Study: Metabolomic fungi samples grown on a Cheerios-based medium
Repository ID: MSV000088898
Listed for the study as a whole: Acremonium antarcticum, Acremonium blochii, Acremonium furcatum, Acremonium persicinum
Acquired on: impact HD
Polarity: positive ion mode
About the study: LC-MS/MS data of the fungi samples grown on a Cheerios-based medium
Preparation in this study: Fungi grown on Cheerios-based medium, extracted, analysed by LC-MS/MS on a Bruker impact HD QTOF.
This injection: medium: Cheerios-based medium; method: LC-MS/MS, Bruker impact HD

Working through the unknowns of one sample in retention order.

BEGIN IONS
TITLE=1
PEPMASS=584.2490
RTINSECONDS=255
584.2507 100 C31H38NO10+ (precursor)
582.3141 3
566.2385 3 C31H36NO9+ loss of H2O
506.2200 3 C29H32NO7+ loss of C2H6O3
404.1897 5 C18H30NO9+
386.1767 5 C25H24NO3+
344.1262 3 C22H18NO3+
341.1613 4
330.1050 3
325.1608 4
319.1159 3
318.1130 6 C20H16NO3+
311.1463 3 C16H23O6+
283.1179 6 C14H19O6+
281.1344 4
279.1219 4 C15H19O5+
267.1208 3 C14H19O5+
265.1239 10 C18H17O2+
239.1407 5 C17H19O+
237.1169 5
221.1159 5 C13H17O3+
218.0440 3 C11H8NO4+
209.0774 7
205.1228 4 C13H17O2+
203.1415 3 C14H19O+
202.0519 18
197.1280 3
195.1000 6 C11H15O3+
193.0840 5 C11H13O3+
179.0703 4 C10H11O3+
161.0934 3
160.0388 3 C9H6NO2+
148.0381 22 C8H6NO2+
137.0562 4
123.0821 5
123.0415 8
END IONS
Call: [M+H]+ of C31H37NO10; best candidate, uncertain: Pyripyropene A, CC(=O)OCC1(C)C(OC(C)=O)CCC2(C)C1CC(OC(C)=O)C1(C)Oc3cc(-c4cccnc4)oc(=O)c3C(O)C21. Likely class: Steroids and steroid derivatives. (p = 0.58).
Possible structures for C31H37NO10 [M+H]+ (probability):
- Pyripyropene A, CC(=O)OCC1(C)C(OC(C)=O)CCC2(C)C1CC(OC(C)=O)C1(C)Oc3cc(-c4cccnc4)oc(=O)c3C(O)C21: 0.58
- CC(=O)OCC1(C)C(OC(C)=O)CCC2(C)C1CC(OC(C)=O)C1(C)Oc3cc(-c4ccccn4)oc(=O)c3C(O)C21: 0.06
- CC(=O)OCC1(C)C(OC(C)=O)CCC2(C)C1CC(OC(C)=O)C1(C)Oc3cc(-c4ccncc4)oc(=O)c3C(O)C21: 0.04
- not listed: 0.32

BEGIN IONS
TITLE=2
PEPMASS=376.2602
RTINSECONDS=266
376.2602 100 C21H34N3O3+ (precursor)
358.2497 3 C21H32N3O2+ loss of H2O
343.2248 1
303.1898 6
302.1867 31 C17H24N3O2+ loss of C4H10O
294.1901 2
293.1876 16
292.2026 25 C16H26N3O2+ (piece *Nc1cc(NC(=O)C(C)(C)C)cc(NC(=O)C(C)(C)C)c1)
276.1786 2
275.1760 9 C16H23N2O2+ (piece *c1cc(NC(=O)C(C)(C)C)cc(NC(=O)C(C)(C)C)c1)
274.1918 1 C16H24N3O+
219.1142 2
218.1290 7 C12H16N3O+
210.1296 2
209.1285 16 C11H17N2O2+
208.1442 4 C11H18N3O+
191.1167 1
126.0540 2 C6H8NO2+
125.0700 3 C6H9N2O+
END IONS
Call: [M+H]+ of C21H33N3O3, probably CC(C)(C)C(=O)Nc1cc(NC(=O)C(C)(C)C)cc(NC(=O)C(C)(C)C)c1. Likely class: Benzene and substituted derivatives. (p = 0.71).
Possible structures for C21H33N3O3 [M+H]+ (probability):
- CC(C)(C)C(=O)Nc1cc(NC(=O)C(C)(C)C)cc(NC(=O)C(C)(C)C)c1: 0.71
- not listed: 0.29

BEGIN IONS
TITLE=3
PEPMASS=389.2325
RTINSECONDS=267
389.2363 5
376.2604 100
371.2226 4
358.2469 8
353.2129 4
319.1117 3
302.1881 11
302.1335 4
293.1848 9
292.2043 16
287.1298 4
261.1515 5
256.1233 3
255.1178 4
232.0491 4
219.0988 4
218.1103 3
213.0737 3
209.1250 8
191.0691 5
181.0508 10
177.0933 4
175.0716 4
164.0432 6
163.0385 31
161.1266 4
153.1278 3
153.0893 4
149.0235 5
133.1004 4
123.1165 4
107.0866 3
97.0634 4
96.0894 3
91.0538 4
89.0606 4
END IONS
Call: C23H33O5+; most likely C23H32O5 as [M+H]+. No structure assigned. Some main peaks are unassigned, so the spectrum may be mixed.

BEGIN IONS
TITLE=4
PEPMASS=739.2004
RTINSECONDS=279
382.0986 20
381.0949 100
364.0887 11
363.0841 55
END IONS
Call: Formula candidates: C38H36NaO14+ (100% of fragment height).

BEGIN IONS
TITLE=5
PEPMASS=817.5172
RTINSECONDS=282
817.5189 57 C41H69N8O9+ (precursor)
789.5247 4
691.4199 13
690.4166 31
689.4593 7
662.4215 4
564.3675 4
563.3636 18
563.3233 5
562.3602 49
515.2596 5
464.2488 3
463.2944 4
436.2615 7
435.2598 26
433.2765 4
408.2674 4
407.2639 12
384.2730 6
383.2650 27
355.2319 3
336.1924 5
308.1964 8 C16H26N3O3+
284.1589 4
257.1680 12
256.1648 100 C12H22N3O3+
227.1756 13 C12H23N2O2+
210.1466 3
156.1010 8 C8H14NO2+
123.0407 3
101.1157 4
100.1117 49 C6H14N+
END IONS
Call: Ion formula probably C41H69N8O9+. (p = 0.66)

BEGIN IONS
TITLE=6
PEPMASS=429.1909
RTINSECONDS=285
429.1927 32 C24H29O7+ (precursor)
427.1758 9
411.1847 16
409.1651 7
388.1824 20
387.1797 100 C22H27O6+ loss of C2H2O
385.1645 22 C22H25O6+ loss of C2H4O
383.1507 14 C22H23O6+ loss of C2H6O
382.1412 7
381.1341 17 C22H21O6+ loss of C2H8O
373.1352 6
359.1857 15 C21H27O5+ loss of C3H2O2
359.1490 17 C20H23O6+ loss of C4H6O
358.1385 6
357.1326 8 C20H21O6+ loss of C4H8O
356.1216 6
355.1176 26 C20H19O6+ loss of C4H10O
340.1300 6
331.1497 8
331.1194 17 C18H19O6+ loss of C6H10O
327.1240 7 C19H19O5+
327.0848 8 C18H15O6+
313.1068 13 C18H17O5+
303.1249 10
303.0840 10 C16H15O6+
301.1090 6
286.1190 6
285.1138 6 C17H17O4+
277.1399 6
275.1275 13 C16H19O4+
275.0902 9 C15H15O5+
274.0830 8
273.1115 8 C16H17O4+
273.0775 7
221.0810 8 C12H13O4+
123.0792 6
END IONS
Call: Ion formula probably C24H29O7+. (p = 0.83)

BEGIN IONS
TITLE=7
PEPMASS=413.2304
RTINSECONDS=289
413.2313 16 C25H33O5+ (precursor)
397.2274 6
396.2325 14
367.1449 4
354.2156 5
353.2103 13 C23H29O3+ loss of C2H4O2
353.1753 4 C22H25O4+ loss of C3H8O
352.1819 5
351.1623 4
298.1788 4
267.1155 4
255.1234 8 C13H19O5+
253.1947 5 C19H25+
209.0781 6
191.1769 12
183.0653 5 C9H11O4+
181.0842 4
175.1108 5 C12H15O+
167.0714 4
165.0538 10 C9H9O3+
164.0651 5
164.0404 15
163.0732 5
163.0393 100 C9H7O3+
157.1030 5
151.0760 4
139.0750 6 C8H11O2+
137.0954 7 C9H13O+
133.0998 6 C10H13+
123.0815 5
123.0397 7
121.1037 4
119.0849 15 C9H11+
113.0604 5 C6H9O2+
95.0844 5 C7H11+
81.0687 4
END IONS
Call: Ion formula probably C25H33O5+. (p = 0.89).
Possible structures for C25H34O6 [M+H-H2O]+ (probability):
- Stachybotrysin B, CC(=O)OC1CCC2(C)C(CCC(C)C23Cc2c(O)cc(CO)c(C=O)c2O3)C1(C)C: 0.15
- not listed: 0.85

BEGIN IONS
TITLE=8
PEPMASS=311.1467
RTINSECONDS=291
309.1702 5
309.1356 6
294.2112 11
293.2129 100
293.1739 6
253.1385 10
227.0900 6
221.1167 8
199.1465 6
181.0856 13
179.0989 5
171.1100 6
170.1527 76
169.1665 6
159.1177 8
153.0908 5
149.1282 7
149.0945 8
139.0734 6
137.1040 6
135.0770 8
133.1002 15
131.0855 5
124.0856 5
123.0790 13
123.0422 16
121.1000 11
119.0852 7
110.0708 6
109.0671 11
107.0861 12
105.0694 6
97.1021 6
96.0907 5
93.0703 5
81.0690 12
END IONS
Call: Small ions: 159.1177 C12H15+, 131.0855 C10H11+, 119.0852 C9H11+, 107.0861 C8H11+, 105.0694 C8H9+, 97.1021 C7H13+, 93.0703 C7H9+.

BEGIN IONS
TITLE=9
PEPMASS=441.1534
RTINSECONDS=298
441.1552 100 C22H26NaO8+ (precursor)
439.2315 11
399.1487 4
382.1367 4
381.1255 4
311.1501 4 C16H23O6+
303.1872 4
279.1221 4 C15H19O5+
261.1789 4
255.1221 4 C13H19O5+
239.0881 6 C10H16NaO5+
237.1092 10
221.1136 6 C11H18NaO3+
209.0808 4
193.1200 9 C10H18NaO2+
193.0823 10 C9H14NaO3+
173.0948 5 C12H13O+
164.0823 4
163.0725 6 C8H12NaO2+
159.1145 5
153.1308 4
151.1128 5 C10H15O+
149.1346 5
137.0986 6
137.0588 8
136.0873 4
136.0520 5
133.1007 5 C10H13+
123.1135 4
123.0789 13
123.0409 10
121.1029 4
119.0872 4
113.0602 4 C6H9O2+
107.0819 5
97.0644 5 C6H9O+
END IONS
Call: Ion formula probably C22H26NaO8+. Another ion of the same compound would help confirm this. (p = 0.61)

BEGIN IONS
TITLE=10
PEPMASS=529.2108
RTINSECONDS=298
529.2177 27
491.2076 10
414.2495 7
377.3203 9
313.1306 8
295.1529 10
294.1029 7
293.0953 23
292.0944 100
283.1164 10
279.1222 8
267.1199 13
260.1087 14
255.1199 13
253.1407 8
251.1035 9
239.1198 14
238.1220 37 C16H16NO+ (piece *CC(Cc1ccccc1)NC(=O)c1ccccc1)
237.1118 7
235.1313 14
223.0929 9 C10H16NaO4+
211.0965 9 C11H15O4+
209.0795 14
207.0993 8 C10H16NaO3+
205.0844 7
197.0735 10
195.1006 9 C11H15O3+
181.0851 8 C10H13O3+
151.0722 8
139.0769 11
137.0966 8 C9H13O+
137.0570 7
123.0793 29
123.0413 16
105.0326 7 C7H5O+ benzoyl
91.0538 9 C7H7+ benzyl/tropylium
END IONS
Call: [M+Na]+ of C32H30N2O4, probably Asperphenamate, O=C(NC(COC(=O)C(Cc1ccccc1)NC(=O)c1ccccc1)Cc1ccccc1)c1ccccc1. (p = 0.83).
Possible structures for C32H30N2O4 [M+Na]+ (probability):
- Asperphenamate, O=C(NC(COC(=O)C(Cc1ccccc1)NC(=O)c1ccccc1)Cc1ccccc1)c1ccccc1: 0.83
- not listed: 0.17

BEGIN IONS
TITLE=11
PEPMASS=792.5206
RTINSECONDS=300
792.5204 100 C38H71N7NaO9+ (precursor)
774.5055 1 C38H69N7NaO8+ loss of H2O
648.4147 1
647.4119 1
534.3260 1
269.1329 1
267.1202 1
123.0399 1
END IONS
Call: Tentatively CCCCCCCC(=O)NCC(=O)NC(C)C(=O)NC(CC(C)C)C(=O)NC(C)(C)C(=O)NC(CO)C(=O)NC(C(=O)NC(CO)CC(C)C)C(C)CC or a related isomer (C38H71N7O9, [M+Na]+). Another ion of the same compound would help confirm this. (p = 0.52)

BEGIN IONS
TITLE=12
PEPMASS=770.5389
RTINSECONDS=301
752.5248 7 C38H70N7O8+ loss of H2O
636.4112 7
635.4197 12
540.3374 13
523.3293 6
522.3299 30 C26H44N5O6+
455.3142 5
454.3129 16
453.3093 60 C23H41N4O5+
411.2019 5
370.2587 5
369.2564 13
369.1874 5
368.2546 100
341.2625 11
340.2617 29 C23H34NO+
339.1382 7
295.1566 7
277.1442 5
268.1646 11 C13H22N3O3+
255.1694 26 C13H23N2O3+
253.1049 5
251.1224 7 C9H19N2O6+
237.1443 5
237.1084 8
209.0766 5
197.0799 6 C10H13O4+
195.0987 7
181.0820 6
179.0658 4
163.0733 6 C6H7N6+
157.1335 5 C8H17N2O+
123.0803 5
123.0417 14
118.1219 5 C6H16NO+
86.0965 33 C5H12N+
END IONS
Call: Tentatively CCCCCCCC(=O)NCC(=O)NC(C)C(=O)NC(CC(C)C)C(=O)NC(C)(C)C(=O)NC(CO)C(=O)NC(C(=O)NC(CO)CC(C)C)C(C)CC or a related isomer (C38H71N7O9, [M+H]+). (p = 0.52).
Possible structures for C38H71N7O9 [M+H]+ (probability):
- CCCCCCCC(=O)NCC(=O)NC(C)C(=O)NC(CC(C)C)C(=O)NC(C)(C)C(=O)NC(CO)C(=O)NC(C(=O)NC(CO)CC(C)C)C(C)CC: 0.23
- not listed: 0.77

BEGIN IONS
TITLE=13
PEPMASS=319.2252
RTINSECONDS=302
319.2266 9 C20H31O3+ (precursor)
226.0934 3
215.1080 5
191.0692 4 C11H11O3+
181.0498 4
176.0468 3
175.0750 4 C11H11O2+
166.0584 5
165.0546 56 C9H9O3+
139.0710 4
138.0621 11
137.0591 100
123.1158 11 C9H15+
123.0806 3
109.0649 4 C7H9O+
81.0699 5 C6H9+
END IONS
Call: Ion formula probably C20H31O3+. (p = 0.76)

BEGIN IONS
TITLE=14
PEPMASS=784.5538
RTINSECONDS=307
649.4264 10
555.3550 7 C30H51O9+
554.3547 19 C27H48N5O7+
537.3523 7
536.3433 18
469.3332 5
468.3275 13
467.3223 58
399.2935 4
382.2742 4
369.2589 26
369.1758 5 C16H25N4O6+
368.2534 100
341.2640 9
341.1549 5
340.2598 39 C18H34N3O3+
325.1652 6
300.2307 8 C20H30NO+
300.1963 6
282.1818 5 C14H24N3O3+
267.1216 5
256.1776 5
255.1710 29 C13H23N2O3+
255.1203 6
253.1049 6
251.1254 5
237.1082 5
235.1292 4
209.0770 7
197.0802 7
195.0961 5 C6H15N2O5+
137.0548 5
123.0398 9
118.1216 8 C6H16NO+
97.0638 4 C6H9O+
86.0961 35 C5H12N+
END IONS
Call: Tentatively CCCCCCCC(=O)NCC(=O)NC(C)C(=O)NC(CC(C)C)C(=O)NC(C)(CC)C(=O)NC(CO)C(=O)NC(C(=O)NC(CO)CC(C)C)C(C)CC or a related isomer (C39H73N7O9, [M+H]+). Likely class: Polypeptides. (p = 0.52).
Possible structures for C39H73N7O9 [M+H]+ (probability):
- CCCCCCCC(=O)NCC(=O)NC(C)C(=O)NC(CC(C)C)C(=O)NC(C)(CC)C(=O)NC(CO)C(=O)NC(C(=O)NC(CO)CC(C)C)C(C)CC: 0.26
- not listed: 0.74

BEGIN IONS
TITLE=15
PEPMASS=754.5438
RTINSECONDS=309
737.5386 3
736.5378 6
637.4356 3
525.3499 9
524.3455 33 C26H46N5O6+
455.3147 4
454.3138 29
453.3066 100 C23H41N4O5+
369.2588 15
368.2546 75
353.1942 4
341.2643 9
340.2598 22 C18H34N3O3+
339.1412 4
311.1407 3
295.1526 4
267.1187 6
255.1712 14 C13H23N2O3+
253.1092 4
247.1322 3
239.0885 4
237.1079 5
235.0969 4
221.1203 5
210.0846 4
209.0769 5
205.0820 3
181.0848 3
165.0540 4
137.0548 4
86.0967 10 C5H12N+
END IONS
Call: Tentatively CCCCCCCC(=O)NCC(=O)NC(C)C(=O)NC(CC(C)C)C(=O)NC(C)(C)C(=O)NC(C)C(=O)NC(C(=O)NC(CO)CC(C)C)C(C)CC or a related isomer (C38H71N7O8, [M+H]+). Likely class: Polypeptides. (p = 0.52).
Possible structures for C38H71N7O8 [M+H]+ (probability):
- CCCCCCCC(=O)NCC(=O)NC(C)C(=O)NC(CC(C)C)C(=O)NC(C)(C)C(=O)NC(C)C(=O)NC(C(=O)NC(CO)CC(C)C)C(C)CC: 0.21
- CCCCCCCC(=O)NCC(=O)NC(C)C(=O)NC(CC(C)C)C(=O)NC(C)(C)C(=O)NC(C)C(=O)NC(CC(C)C)C(=O)NC(CO)CC(C)C: 0.06
- not listed: 0.73
